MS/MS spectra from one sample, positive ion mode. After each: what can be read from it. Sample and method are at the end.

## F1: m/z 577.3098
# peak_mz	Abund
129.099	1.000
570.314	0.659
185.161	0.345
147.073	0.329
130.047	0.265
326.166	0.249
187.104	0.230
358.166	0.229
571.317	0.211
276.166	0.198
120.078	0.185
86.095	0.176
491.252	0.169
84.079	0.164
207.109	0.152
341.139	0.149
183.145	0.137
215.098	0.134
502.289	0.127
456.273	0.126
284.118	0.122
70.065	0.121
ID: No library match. Formula: undetermined. Small ions: 84.079 C5H10N+, 70.065 C4H8N+. Possible markers: 84.079 (lysine or pipecolate immonium). RT = 204 s

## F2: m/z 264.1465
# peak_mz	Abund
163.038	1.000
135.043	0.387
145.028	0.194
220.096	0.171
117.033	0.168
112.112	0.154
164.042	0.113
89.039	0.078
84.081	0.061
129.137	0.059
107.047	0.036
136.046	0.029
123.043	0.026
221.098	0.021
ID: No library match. Formula: undetermined. Small ions: 112.112 C7H14N+, 89.039 C7H5+, 84.081 C5H10N+. RT = 153 s

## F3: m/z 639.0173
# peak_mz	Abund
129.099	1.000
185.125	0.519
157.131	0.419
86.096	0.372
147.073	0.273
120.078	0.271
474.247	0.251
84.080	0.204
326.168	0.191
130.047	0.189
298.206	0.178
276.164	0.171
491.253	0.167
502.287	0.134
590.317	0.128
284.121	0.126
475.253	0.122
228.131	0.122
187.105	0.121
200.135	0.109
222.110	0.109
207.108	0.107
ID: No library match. Formula: undetermined. Small ions: 86.096 C5H12N+, 84.080 C5H10N+. Possible markers: 86.096 (leucine or isoleucine immonium), 84.080 (lysine or pipecolate immonium). RT = 222 s

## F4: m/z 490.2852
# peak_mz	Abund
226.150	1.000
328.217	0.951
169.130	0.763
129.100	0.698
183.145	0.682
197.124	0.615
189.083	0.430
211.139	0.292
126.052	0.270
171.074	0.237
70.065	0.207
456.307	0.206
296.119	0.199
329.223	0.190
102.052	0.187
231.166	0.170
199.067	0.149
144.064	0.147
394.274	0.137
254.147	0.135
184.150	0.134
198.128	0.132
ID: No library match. Formula: undetermined. Small ions: 70.065 C4H8N+. Possible markers: 70.065 (proline immonium). RT = 205 s

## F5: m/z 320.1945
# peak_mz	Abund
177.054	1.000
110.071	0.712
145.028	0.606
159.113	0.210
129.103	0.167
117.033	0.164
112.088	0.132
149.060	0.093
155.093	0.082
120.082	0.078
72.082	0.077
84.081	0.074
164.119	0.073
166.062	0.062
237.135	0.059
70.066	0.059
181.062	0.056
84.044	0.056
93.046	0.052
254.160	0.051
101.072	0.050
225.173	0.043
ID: Ion formula probably C15H27N3NaO3+. Another ion of the same compound would help confirm this. RT = 141 s.
Peak assignments: 149.060 = C9H9O2+; 145.028 = C9H5O2+; 117.033 = C8H5O+; 110.071 = C5H8N3+; 101.072 = C4H9N2O+; 84.081 = C5H10N+; 84.044 = C4H6NO+; 72.082 = C4H10N+

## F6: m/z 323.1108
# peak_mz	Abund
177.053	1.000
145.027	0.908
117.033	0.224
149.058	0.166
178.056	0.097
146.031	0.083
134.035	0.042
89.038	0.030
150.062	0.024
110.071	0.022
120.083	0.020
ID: Likely formula C16H18O7 ([M+H]+, ion C16H19O7+). A better scan would help confirm this. RT = 184 s.
Peak assignments: 177.053 = C10H9O3+; 145.027 = C9H5O2+; 117.033 = C8H5O+

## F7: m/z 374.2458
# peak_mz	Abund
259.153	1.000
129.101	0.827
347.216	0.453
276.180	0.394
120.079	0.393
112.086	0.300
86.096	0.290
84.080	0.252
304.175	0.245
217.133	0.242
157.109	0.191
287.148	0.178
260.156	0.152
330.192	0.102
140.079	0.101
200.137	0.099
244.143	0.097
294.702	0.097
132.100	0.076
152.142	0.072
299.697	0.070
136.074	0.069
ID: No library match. Formula: undetermined. Small ions: 152.142 C10H18N+, 112.086 C5H10N3+, 86.096 C5H12N+, 84.080 C5H10N+. Possible markers: 86.096 (leucine or isoleucine immonium), 84.080 (lysine or pipecolate immonium). RT = 185 s

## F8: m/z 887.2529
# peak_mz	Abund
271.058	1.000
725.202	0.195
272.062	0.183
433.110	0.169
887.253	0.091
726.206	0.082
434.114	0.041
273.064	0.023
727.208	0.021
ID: Likely formula C42H47O21 ([M]+, ion C42H47O21+). A better scan would help confirm this. RT = 197 s.
Candidates for C42H47O21 [M]+, with the chance of each: Pelargonidin 3-(4'''-p-coumarylrutinoside)-5-glucoside, CC1OC(OCC2OC(Oc3cc4c(OC5OC(CO)C(O)C(O)C5O)cc(O)cc4[o+]c3-c3ccc(O)cc3)C(O)C(O)C2O)C(O)C(O)C1OC(=O)C=Cc1ccc(O)cc1: 33%; none of these: 67%
Peak assignments: 887.253 = C42H47O21+ precursor; 725.202 = C36H37O16+; 433.110 = C21H21O10+; 271.058 = C15H11O5+

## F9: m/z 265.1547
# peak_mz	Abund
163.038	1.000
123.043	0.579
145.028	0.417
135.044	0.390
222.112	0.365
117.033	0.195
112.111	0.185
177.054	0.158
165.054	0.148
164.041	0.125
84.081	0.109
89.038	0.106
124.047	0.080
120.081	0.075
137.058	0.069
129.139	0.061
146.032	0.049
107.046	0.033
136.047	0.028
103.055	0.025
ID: Likely formula C14H20N2O3 ([M+H]+, ion C14H21N2O3+). RT = 143 s.
Candidates for C14H20N2O3 [M+H]+, with the chance of each: N-(5-aminopentyl)-3-(3,4-dihydroxyphenyl)prop-2-enamide, NCCCCCNC(=O)C=Cc1ccc(O)c(O)c1 (in silico): 15%; none of these: 85%
Peak assignments: 222.112 = C12H16NO3+; 177.054 = C10H9O3+; 165.054 = C9H9O3+; 163.038 = C9H7O3+; 145.028 = C9H5O2+; 135.044 = C8H7O2+; 129.139 = C7H17N2+; 123.043 = C7H7O2+; 117.033 = C8H5O+; 112.111 = C7H14N+; 89.038 = C7H5+; 84.081 = C5H10N+

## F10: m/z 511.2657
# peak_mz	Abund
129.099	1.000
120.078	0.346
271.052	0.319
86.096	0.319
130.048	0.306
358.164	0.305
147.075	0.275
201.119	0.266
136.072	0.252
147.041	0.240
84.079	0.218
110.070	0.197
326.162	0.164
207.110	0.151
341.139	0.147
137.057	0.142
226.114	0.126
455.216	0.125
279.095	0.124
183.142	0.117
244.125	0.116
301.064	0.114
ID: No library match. Formula: undetermined. Small ions: 147.075 C5H11N2O3+, 86.096 C5H12N+. Possible markers: 86.096 (leucine or isoleucine immonium). RT = 204 s

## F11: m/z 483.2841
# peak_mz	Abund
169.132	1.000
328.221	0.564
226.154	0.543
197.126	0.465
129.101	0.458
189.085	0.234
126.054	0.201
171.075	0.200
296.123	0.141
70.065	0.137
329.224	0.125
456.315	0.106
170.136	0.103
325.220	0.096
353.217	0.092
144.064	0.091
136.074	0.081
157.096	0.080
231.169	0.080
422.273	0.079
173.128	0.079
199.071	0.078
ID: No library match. Formula: undetermined. Small ions: 70.065 C4H8N+. RT = 193 s

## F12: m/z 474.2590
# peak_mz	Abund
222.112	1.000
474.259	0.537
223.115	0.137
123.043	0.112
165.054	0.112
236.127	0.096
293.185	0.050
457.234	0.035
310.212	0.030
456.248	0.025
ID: [M+H]+ of C25H35N3O6, probably Di-dihydrocaffeoyl spermidine, O=C(CCc1ccc(O)c(O)c1)NCCCCNCCCNC(=O)CCc1ccc(O)c(O)c1. Class: Phenols. RT = 162 s.
Candidates for C25H35N3O6 [M+H]+, with the chance of each: Di-dihydrocaffeoyl spermidine, O=C(CCc1ccc(O)c(O)c1)NCCCCNCCCNC(=O)CCc1ccc(O)c(O)c1: 81%; NCCCCN(CCCNC(=O)CCc1ccc(O)c(O)c1)C(=O)CCc1ccc(O)c(O)c1: 6%; NCCCNCCCCN(C(=O)CCc1ccc(O)c(O)c1)C(=O)CCc1ccc(O)c(O)c1: 3%; NCCCN(CCCCNC(=O)CCc1ccc(O)c(O)c1)C(=O)CCc1ccc(O)c(O)c1: 3%; none of these: 7%
Peak assignments: 474.259 = C25H36N3O6+ precursor; 293.185 = C16H25N2O3+; 236.127 = C13H18NO3+ (piece *CCCCNC(=O)CCc1ccc(O)c(O)c1); 222.112 = C12H16NO3+ (piece *CCCNC(=O)CCc1ccc(O)c(O)c1); 165.054 = C9H9O3+ (piece *C(=O)CCc1ccc(O)c(O)c1); 123.043 = C7H7O2+ (piece *Cc1ccc(O)c(O)c1)

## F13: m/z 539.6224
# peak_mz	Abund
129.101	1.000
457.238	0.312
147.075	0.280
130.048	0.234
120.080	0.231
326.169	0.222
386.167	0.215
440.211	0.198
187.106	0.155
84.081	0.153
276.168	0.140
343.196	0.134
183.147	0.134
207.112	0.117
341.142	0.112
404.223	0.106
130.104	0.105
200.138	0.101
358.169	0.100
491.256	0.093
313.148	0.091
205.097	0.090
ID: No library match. Formula: undetermined. Small ions: 84.081 C5H10N+. Possible markers: 84.081 (lysine or pipecolate immonium). RT = 198 s

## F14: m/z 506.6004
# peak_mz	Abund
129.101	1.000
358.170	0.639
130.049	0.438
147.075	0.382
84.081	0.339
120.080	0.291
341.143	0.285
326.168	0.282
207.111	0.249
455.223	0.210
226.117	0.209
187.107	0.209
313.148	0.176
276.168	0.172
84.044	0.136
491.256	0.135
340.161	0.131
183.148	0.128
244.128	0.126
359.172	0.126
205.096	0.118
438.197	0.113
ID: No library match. Formula: undetermined. Small ions: 147.075 C5H11N2O3+, 84.081 C5H10N+, 84.044 C4H6NO+. Possible markers: 84.081 (lysine or pipecolate immonium). RT = 194 s

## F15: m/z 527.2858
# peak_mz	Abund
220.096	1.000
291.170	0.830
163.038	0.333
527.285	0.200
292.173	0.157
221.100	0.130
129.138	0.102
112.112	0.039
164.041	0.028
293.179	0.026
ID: [M+H]+ of C28H38N4O6; best candidate, uncertain: O=C(C=Cc1ccc(O)c(O)c1)NCCCNCCCCNCCCNC(=O)C=Cc1ccc(O)c(O)c1. Class: Cinnamic acids and derivatives. RT = 151 s.
Candidates for C28H38N4O6 [M+H]+, with the chance of each: O=C(C=Cc1ccc(O)c(O)c1)NCCCNCCCCNCCCNC(=O)C=Cc1ccc(O)c(O)c1: 64%; NCCCNCCCCN(CCCNC(=O)C=Cc1ccc(O)c(O)c1)C(=O)C=Cc1ccc(O)c(O)c1: 4%; NCCCN(CCCCN(CCCN)C(=O)C=Cc1ccc(O)c(O)c1)C(=O)C=Cc1ccc(O)c(O)c1: 4%; none of these: 28%
Peak assignments: 527.285 = C28H39N4O6+ precursor; 291.170 = C16H23N2O3+; 220.096 = C12H14NO3+; 163.038 = C9H7O3+; 129.138 = C7H17N2+

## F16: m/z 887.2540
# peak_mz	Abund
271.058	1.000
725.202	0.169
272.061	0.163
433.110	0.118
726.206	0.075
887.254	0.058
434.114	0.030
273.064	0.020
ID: Likely formula C42H47O21 ([M]+, ion C42H47O21+). A better scan would help confirm this. RT = 189 s.
Candidates for C42H47O21 [M]+, with the chance of each: Pelargonidin 3-(4'''-p-coumarylrutinoside)-5-glucoside, CC1OC(OCC2OC(Oc3cc4c(OC5OC(CO)C(O)C(O)C5O)cc(O)cc4[o+]c3-c3ccc(O)cc3)C(O)C(O)C2O)C(O)C(O)C1OC(=O)C=Cc1ccc(O)cc1: 33%; none of these: 67%
Peak assignments: 887.254 = C42H47O21+ precursor; 725.202 = C36H37O16+; 433.110 = C21H21O10+; 271.058 = C15H11O5+

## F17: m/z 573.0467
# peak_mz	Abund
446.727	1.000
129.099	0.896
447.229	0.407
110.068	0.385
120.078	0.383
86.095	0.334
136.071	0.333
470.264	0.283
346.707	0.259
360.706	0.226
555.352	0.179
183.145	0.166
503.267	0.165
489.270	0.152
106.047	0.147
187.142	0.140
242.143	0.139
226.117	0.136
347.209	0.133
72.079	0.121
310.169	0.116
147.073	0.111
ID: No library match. Formula: undetermined. Small ions: 86.095 C5H12N+. Possible markers: 86.095 (leucine or isoleucine immonium). RT = 216 s

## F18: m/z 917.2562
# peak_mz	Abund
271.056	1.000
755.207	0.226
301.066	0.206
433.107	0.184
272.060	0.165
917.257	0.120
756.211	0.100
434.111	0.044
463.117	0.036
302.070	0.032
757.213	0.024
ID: Ion formula probably C39H49O25+. RT = 200 s

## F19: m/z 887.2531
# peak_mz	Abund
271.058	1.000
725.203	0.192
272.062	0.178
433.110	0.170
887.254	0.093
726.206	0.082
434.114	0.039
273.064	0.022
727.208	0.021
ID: Likely formula C42H47O21 ([M]+, ion C42H47O21+). A better scan would help confirm this. RT = 196 s.
Candidates for C42H47O21 [M]+, with the chance of each: Pelargonidin 3-(4'''-p-coumarylrutinoside)-5-glucoside, CC1OC(OCC2OC(Oc3cc4c(OC5OC(CO)C(O)C(O)C5O)cc(O)cc4[o+]c3-c3ccc(O)cc3)C(O)C(O)C2O)C(O)C(O)C1OC(=O)C=Cc1ccc(O)cc1: 33%; none of these: 67%
Peak assignments: 887.254 = C42H47O21+ precursor; 725.203 = C36H37O16+; 433.110 = C21H21O10+; 271.058 = C15H11O5+

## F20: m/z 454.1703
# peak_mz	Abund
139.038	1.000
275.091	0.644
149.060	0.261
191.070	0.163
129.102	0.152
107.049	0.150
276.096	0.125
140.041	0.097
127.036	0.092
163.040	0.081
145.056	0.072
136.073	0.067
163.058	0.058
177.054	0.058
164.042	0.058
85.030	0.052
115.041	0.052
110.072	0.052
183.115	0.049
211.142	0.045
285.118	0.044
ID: [M+NH4]+ of C21H24O10; probably OCC1OC(Oc2cc(O)c3c(c2)OC(c2ccc(O)cc2)C(O)C3)C(O)C(O)C1O or a near isomer. Class: Flavonoids. RT = 151 s.
Candidates for C21H24O10 [M+NH4]+, with the chance of each: OCC1OC(Oc2cc(O)c3c(c2)OC(c2ccc(O)cc2)C(O)C3)C(O)C(O)C1O: 24%; O=C(Cc1ccc(O)cc1)Cc1c(O)cc(O)cc1OC1OC(CO)C(O)C(O)C1O: 4%; none of these: 72%
Peak assignments: 285.118 = C10H21O9+; 275.091 = C15H15O5+; 191.070 = C11H11O3+; 183.115 = C14H15+; 177.054 = C10H9O3+; 149.060 = C9H9O2+; 139.038 = C7H7O3+; 107.049 = C7H7O+

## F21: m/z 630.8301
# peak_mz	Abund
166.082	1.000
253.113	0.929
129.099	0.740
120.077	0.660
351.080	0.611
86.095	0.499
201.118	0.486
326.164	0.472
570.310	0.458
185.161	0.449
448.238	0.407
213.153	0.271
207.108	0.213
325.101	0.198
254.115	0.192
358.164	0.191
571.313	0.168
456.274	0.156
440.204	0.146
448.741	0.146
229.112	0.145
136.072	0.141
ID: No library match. Formula: undetermined. Small ions: 86.095 C5H12N+. Possible markers: 86.095 (leucine or isoleucine immonium). RT = 232 s

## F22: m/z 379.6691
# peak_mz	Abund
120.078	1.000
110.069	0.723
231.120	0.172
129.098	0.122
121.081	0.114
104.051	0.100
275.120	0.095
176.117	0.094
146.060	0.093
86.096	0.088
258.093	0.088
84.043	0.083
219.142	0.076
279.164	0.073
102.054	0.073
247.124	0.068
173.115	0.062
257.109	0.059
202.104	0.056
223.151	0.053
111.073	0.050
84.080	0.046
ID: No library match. Formula: undetermined. Small ions: 102.054 C4H8NO2+, 86.096 C5H12N+. RT = 206 s

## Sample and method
Sample origin: Solanum tuberosum
Mass spectrometer: maXis
Study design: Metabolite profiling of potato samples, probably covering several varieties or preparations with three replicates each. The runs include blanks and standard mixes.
Preparation in this study: C18 reversed-phase UHPLC on a Bruker maXis Impact, positive polarity, LC-MS and LC-MS/MS.
Method: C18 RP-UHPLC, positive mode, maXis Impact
Dataset: Food potato 2018
Accession: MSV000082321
